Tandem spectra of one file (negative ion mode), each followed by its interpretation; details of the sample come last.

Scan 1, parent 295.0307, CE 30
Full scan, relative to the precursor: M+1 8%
103.002:100 <C3H3O4->
59.013:28 <C2H3O2->
Result: Tentative composition C9H11O11-. A better scan would help confirm this. RT = 256 s.
Candidates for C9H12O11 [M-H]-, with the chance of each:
- O=C1OC(O)(CO)C(=O)OC(O)(CO)C(=O)OC1CO (0.19)
- O=COC1OC(OC(C(=O)O)C(=O)O)C(O)C(O)C1O (0.06)
- something else (0.75)

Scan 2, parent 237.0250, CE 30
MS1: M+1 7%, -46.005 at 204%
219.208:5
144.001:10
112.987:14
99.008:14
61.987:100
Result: Likely inorganic or metal-containing ion. RT = 262 s

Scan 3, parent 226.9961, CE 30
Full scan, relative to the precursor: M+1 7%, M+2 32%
226.996:11 <C6H8ClO7- (precursor)>
173.008:27 <C6H5O6->
142.998:10 <C5H3O5->
129.018:19 <C5H5O4->
112.987:83 <C4HO4->
111.008:41 <C5H3O3->
99.008:100 <C4H3O3->
85.028:11 <C4H5O2->
83.013:10 <C4H3O2->
73.028:6 <C3H5O2->
71.013:15 <C3H3O2->
57.033:13 <C3H5O->
Result: Ion C6H8ClO7-, likely [M-H]- of C6H9ClO7; structure open. RT = 264 s.
Candidates, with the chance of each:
- O=C1OC(C(O)CO)C2(O)OC12O as [M+Cl]- (0.08)
- 5-[(1S)-1,2-dihydroxyethyl]-4-hydroperoxyoxolane-2,3-dione, O=C1OC(C(O)CO)C(OO)C1=O as [M+Cl]- (0.07)
- 5-[(1S)-1,2-dihydroxyethyl]-3,3-dihydroxyoxolane-2,4-dione, O=C1OC(C(O)CO)C(=O)C1(O)O as [M+Cl]- (0.06)
- O=C(O)C(O)C(O)C(Cl)C(O)C(=O)O as [M-H]- (in silico) (0.04)
- something else (0.75)

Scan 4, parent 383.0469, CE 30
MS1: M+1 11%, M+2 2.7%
355.056:6
301.695:8
191.926:5
191.020:11 <C6H7O7->
173.008:100 <C6H5O6->
145.013:5 <C5H5O5->
142.998:59 <C5H3O5->
129.018:43 <C5H5O4->
115.003:7 <C4H3O4->
112.987:77 <C4HO4->
111.007:31 <C5H3O3->
99.007:61 <C4H3O3->
85.028:12 <C4H5O2->
83.012:7 <C4H3O2->
71.012:12 <C3H3O2->
57.033:8 <C3H5O->
Result: Tentative composition C12H15O14-. RT = 261 s.
Candidates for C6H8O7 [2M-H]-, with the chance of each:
- 5-[(1S)-1,2-dihydroxyethyl]-3,4,5-trihydroxyfuran-2-one, O=C1OC(O)(C(O)CO)C(O)=C1O (0.19)
- 5-[(1S)-1,2-dihydroxyethyl]-3,3-dihydroxyoxolane-2,4-dione, O=C1OC(C(O)CO)C(=O)C1(O)O (0.15)
- 1-(hydroxymethyl)ethane-1,1,2-tricarboxylic acid, O=C(O)CC(CO)(C(=O)O)C(=O)O (0.05)
- something else (0.61)

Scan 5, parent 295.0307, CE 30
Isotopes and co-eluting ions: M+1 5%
103.002:100 <C3H3O4->
78.918:6
59.013:31 <C2H3O2->
Result: Tentative composition C9H11O11-. A better scan would help confirm this. RT = 259 s.
Candidates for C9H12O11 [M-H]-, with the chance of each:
- O=C1OC(O)(CO)C(=O)OC(O)(CO)C(=O)OC1CO (0.19)
- O=COC1OC(OC(C(=O)O)C(=O)O)C(O)C(O)C1O (0.06)
- something else (0.75)

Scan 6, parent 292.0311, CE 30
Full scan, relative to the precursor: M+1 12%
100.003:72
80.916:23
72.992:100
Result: Ranked ion formulas (unconfirmed): C9H10NO10- (72% of fragment height). Top candidate: [M-H]- of C9H11NO10. Under C9H10NO10-: main product ions: 100.003 C3H2NO3-, 72.992 C2HO3-. RT = 261 s

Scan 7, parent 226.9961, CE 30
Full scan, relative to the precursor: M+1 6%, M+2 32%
226.996:13 <C6H8ClO7- (precursor)>
173.008:29 <C6H5O6->
142.997:8 <C5H3O5->
129.018:21 <C5H5O4->
112.987:72 <C4HO4->
111.008:39 <C5H3O3->
99.008:100 <C4H3O3->
85.028:11 <C4H5O2->
83.013:9 <C4H3O2->
73.028:5 <C3H5O2->
71.013:16 <C3H3O2->
57.033:13 <C3H5O->
Result: Ion C6H8ClO7-, likely [M-H]- of C6H9ClO7; structure open. RT = 261 s.
Candidates, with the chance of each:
- O=C1OC(C(O)CO)C2(O)OC12O as [M+Cl]- (0.08)
- 5-[(1S)-1,2-dihydroxyethyl]-4-hydroperoxyoxolane-2,3-dione, O=C1OC(C(O)CO)C(OO)C1=O as [M+Cl]- (0.07)
- 5-[(1S)-1,2-dihydroxyethyl]-3,3-dihydroxyoxolane-2,4-dione, O=C1OC(C(O)CO)C(=O)C1(O)O as [M+Cl]- (0.06)
- O=C(O)C(O)C(O)C(Cl)C(O)C(=O)O as [M-H]- (in silico) (0.04)
- something else (0.75)

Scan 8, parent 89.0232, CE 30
89.023:100 <C3H5O3- (precursor)>
71.013:3 <C3H3O2->
60.992:4 <CHO3->
59.012:6 <C2H3O2->
50.933:2
Result: Ion C3H5O3-, likely [M-H]- of C3H6O3; structure open. RT = 263 s.
Candidates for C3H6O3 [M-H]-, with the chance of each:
- Glyceraldehyde, O=CC(O)CO (0.10)
- something else (0.90)

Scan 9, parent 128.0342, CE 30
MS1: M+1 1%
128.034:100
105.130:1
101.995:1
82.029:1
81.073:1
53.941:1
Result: Tentative composition C5H6NO3-. RT = 255 s

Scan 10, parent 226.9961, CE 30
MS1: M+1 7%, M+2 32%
226.996:9 <C6H8ClO7- (precursor)>
173.008:22 <C6H5O6->
142.998:10 <C5H3O5->
129.018:19 <C5H5O4->
115.003:4 <C4H3O4->
112.987:87 <C4HO4->
111.008:40 <C5H3O3->
99.008:100 <C4H3O3->
85.028:10 <C4H5O2->
83.013:10 <C4H3O2->
73.028:6 <C3H5O2->
71.013:20 <C3H3O2->
57.033:13 <C3H5O->
Result: Ion C6H8ClO7-, likely [M-H]- of C6H9ClO7; structure open. RT = 254 s.
Candidates, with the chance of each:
- O=C1OC(C(O)CO)C2(O)OC12O as [M+Cl]- (0.08)
- 5-[(1S)-1,2-dihydroxyethyl]-4-hydroperoxyoxolane-2,3-dione, O=C1OC(C(O)CO)C(OO)C1=O as [M+Cl]- (0.07)
- 5-[(1S)-1,2-dihydroxyethyl]-3,3-dihydroxyoxolane-2,4-dione, O=C1OC(C(O)CO)C(=O)C1(O)O as [M+Cl]- (0.06)
- O=C(O)C(O)C(O)C(Cl)C(O)C(=O)O as [M-H]- (in silico) (0.04)
- something else (0.75)

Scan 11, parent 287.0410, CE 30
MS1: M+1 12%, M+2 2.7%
175.024:100 <C6H7O6->
171.029:13 <C7H7O5->
169.013:10 <C7H5O5->
153.018:8 <C7H5O4->
151.003:6
139.003:16
135.029:6 <C4H7O5->
125.023:8 <C6H5O3->
115.003:61 <C4H3O4->
113.023:12 <C5H5O3->
111.008:10 <C5H3O3->
99.008:5 <C4H3O3->
97.028:6 <C5H5O2->
87.008:9 <C3H3O3->
85.028:5 <C4H5O2->
71.013:9 <C3H3O2->
69.033:8 <C4H5O->
59.012:6 <C2H3O2->
Result: Ion C11H11O9-, likely [M-H]- of C11H12O9; structure open. RT = 250 s

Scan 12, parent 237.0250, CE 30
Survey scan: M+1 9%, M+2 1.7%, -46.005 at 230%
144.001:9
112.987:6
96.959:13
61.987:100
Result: Likely inorganic or metal-containing ion. RT = 251 s

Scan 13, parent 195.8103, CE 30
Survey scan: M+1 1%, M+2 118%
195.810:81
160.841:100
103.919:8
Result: Likely inorganic or metal-containing ion. RT = 249 s

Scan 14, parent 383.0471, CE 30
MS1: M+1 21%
191.020:9
184.031:7
173.008:100 <C6H5O6->
147.029:8 <C5H7O5->
142.997:52 <C5H3O5->
129.018:38 <C5H5O4->
112.987:68 <C4HO4->
111.008:31 <C5H3O3->
99.007:53 <C4H3O3->
85.028:8 <C4H5O2->
83.013:7 <C4H3O2->
71.013:9 <C3H3O2->
57.033:8 <C3H5O->
Result: Tentative composition C12H15O14-. RT = 253 s.
Candidates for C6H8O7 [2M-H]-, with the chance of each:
- 5-[(1S)-1,2-dihydroxyethyl]-3,4,5-trihydroxyfuran-2-one, O=C1OC(O)(C(O)CO)C(O)=C1O (0.19)
- 5-[(1S)-1,2-dihydroxyethyl]-3,3-dihydroxyoxolane-2,4-dione, O=C1OC(C(O)CO)C(=O)C1(O)O (0.15)
- 1-(hydroxymethyl)ethane-1,1,2-tricarboxylic acid, O=C(O)CC(CO)(C(=O)O)C(=O)O (0.05)
- something else (0.61)

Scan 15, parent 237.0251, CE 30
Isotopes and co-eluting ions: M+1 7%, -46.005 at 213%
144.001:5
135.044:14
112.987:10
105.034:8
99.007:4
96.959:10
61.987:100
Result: Likely inorganic or metal-containing ion. RT = 258 s

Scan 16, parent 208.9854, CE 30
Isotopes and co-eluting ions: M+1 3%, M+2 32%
173.008:22 <C6H5O6->
142.998:100 <C5H3O5->
112.987:22 <C4HO4->
99.008:7 <C4H3O3->
Result: Tentatively Dehydroascorbic acid, O=C1OC(C(O)CO)C(=O)C1=O (C6H6O6, [M+Cl]-). RT = 252 s.
Candidates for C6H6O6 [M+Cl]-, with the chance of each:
- Dehydroascorbic acid, O=C1OC(C(O)CO)C(=O)C1=O (0.53)
- something else (0.47)

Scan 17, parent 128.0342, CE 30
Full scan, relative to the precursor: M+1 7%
128.034:100 <C5H6NO3- (precursor)>
108.933:1
82.029:2 <C4H4NO->
Result: The ion is C5H6NO3-. Class: Carboxylic acids and derivatives. A better scan would help confirm this. RT = 258 s

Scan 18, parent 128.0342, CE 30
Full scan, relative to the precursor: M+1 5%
128.034:100 <C5H6NO3- (precursor)>
101.993:1
92.003:1
82.029:3 <C4H4NO->
Result: Tentative composition C5H6NO3-. RT = 251 s

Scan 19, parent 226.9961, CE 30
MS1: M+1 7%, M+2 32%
226.996:12 <C6H8ClO7- (precursor)>
191.018:4 <C6H7O7->
173.008:32 <C6H5O6->
142.998:9 <C5H3O5->
129.018:22 <C5H5O4->
115.002:6 <C4H3O4->
112.987:73 <C4HO4->
111.008:42 <C5H3O3->
99.008:100 <C4H3O3->
85.028:13 <C4H5O2->
83.013:9 <C4H3O2->
73.028:5 <C3H5O2->
71.013:16 <C3H3O2->
57.033:14 <C3H5O->
Result: Ion C6H8ClO7-, likely [M-H]- of C6H9ClO7; structure open. RT = 250 s.
Candidates, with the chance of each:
- O=C1OC(C(O)CO)C2(O)OC12O as [M+Cl]- (0.08)
- 5-[(1S)-1,2-dihydroxyethyl]-4-hydroperoxyoxolane-2,3-dione, O=C1OC(C(O)CO)C(OO)C1=O as [M+Cl]- (0.07)
- 5-[(1S)-1,2-dihydroxyethyl]-3,3-dihydroxyoxolane-2,4-dione, O=C1OC(C(O)CO)C(=O)C1(O)O as [M+Cl]- (0.06)
- O=C(O)C(O)C(O)C(Cl)C(O)C(=O)O as [M-H]- (in silico) (0.04)
- something else (0.75)

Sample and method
Organism or sample type: Arabidopsis thaliana
Instrument: Thermo Q Exactive HF hybrid Orbitrap
Preparation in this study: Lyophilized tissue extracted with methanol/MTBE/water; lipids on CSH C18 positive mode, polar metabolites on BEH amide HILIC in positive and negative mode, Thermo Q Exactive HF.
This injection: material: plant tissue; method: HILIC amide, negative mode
Project: Arabidopsis Nit1 knockout metabolomics
